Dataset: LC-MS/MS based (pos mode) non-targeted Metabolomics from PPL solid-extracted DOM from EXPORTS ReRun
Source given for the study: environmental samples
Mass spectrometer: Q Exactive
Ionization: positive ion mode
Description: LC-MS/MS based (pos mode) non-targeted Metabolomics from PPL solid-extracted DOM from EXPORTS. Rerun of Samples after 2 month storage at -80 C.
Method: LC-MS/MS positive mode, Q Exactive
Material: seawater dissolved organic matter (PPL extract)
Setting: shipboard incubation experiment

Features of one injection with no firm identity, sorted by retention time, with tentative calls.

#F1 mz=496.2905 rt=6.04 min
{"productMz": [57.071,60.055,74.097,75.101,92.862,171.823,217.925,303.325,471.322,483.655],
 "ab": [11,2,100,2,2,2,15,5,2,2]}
Small ions: 74.097 C4H12N+. Tentative formulas, best first: C26H42NO8+ (36% of fragment height). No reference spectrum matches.

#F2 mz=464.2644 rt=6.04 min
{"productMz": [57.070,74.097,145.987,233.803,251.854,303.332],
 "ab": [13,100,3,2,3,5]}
Small ions: 74.097 C4H12N+, 57.070 C4H9+. Tentative formulas, best first: C25H38NO7+ (66% of fragment height). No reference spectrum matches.

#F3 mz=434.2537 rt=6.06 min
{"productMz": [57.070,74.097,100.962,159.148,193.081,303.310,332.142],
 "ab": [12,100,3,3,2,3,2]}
Small ions: 74.097 C4H12N+, 57.070 C4H9+. Tentative formulas, best first: C24H36NO6+ (63% of fragment height). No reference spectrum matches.

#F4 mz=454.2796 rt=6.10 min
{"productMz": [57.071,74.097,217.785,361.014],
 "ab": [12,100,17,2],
 "label": ["C4H9+","C4H12N+","",""]}
Tentative composition C24H40NO7+. This ion alone may not settle the call.

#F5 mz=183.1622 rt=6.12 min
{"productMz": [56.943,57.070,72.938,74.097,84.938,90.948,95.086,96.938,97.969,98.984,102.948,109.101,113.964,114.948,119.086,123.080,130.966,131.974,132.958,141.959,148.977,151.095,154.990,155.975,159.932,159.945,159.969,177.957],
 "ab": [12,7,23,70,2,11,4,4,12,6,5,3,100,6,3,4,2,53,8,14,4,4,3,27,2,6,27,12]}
Small ions: 74.097 C4H12N+. No confident formula. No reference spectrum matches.

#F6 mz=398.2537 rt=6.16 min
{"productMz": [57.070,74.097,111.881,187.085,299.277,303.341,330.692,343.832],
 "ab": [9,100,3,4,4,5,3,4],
 "label": ["C4H9+","C4H12N+","","","","","",""]}
Tentative composition C21H36NO6+.

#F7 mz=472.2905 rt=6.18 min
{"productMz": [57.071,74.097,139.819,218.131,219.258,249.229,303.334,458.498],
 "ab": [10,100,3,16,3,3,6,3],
 "label": ["C4H9+","C4H12N+","","C14H18O2+•","","","",""]}
Tentative composition C24H42NO8+. A better scan would help confirm this.

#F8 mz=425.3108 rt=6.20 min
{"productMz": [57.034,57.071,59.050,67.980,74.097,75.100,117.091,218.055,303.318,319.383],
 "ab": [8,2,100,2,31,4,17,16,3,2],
 "label": ["C3H5O+","","C3H7O+","","","","C6H13O2+","","",""]}
[M+H]+ of C21H44O8; a weak lead is CC(O)COCC(C)OCC(C)OCC(C)OCC(C)OCC(C)OCC(C)O or something close to it. Likely class: Organooxygen compounds.
Candidates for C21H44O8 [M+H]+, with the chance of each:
  PPG (7), CC(O)COC(C)COC(C)COC(C)COC(C)COC(C)COC(C)CO: 30%
  CC(O)COCC(C)OCC(C)OCC(C)OCC(C)OCC(C)OCC(C)O: 4%
  other: 66%
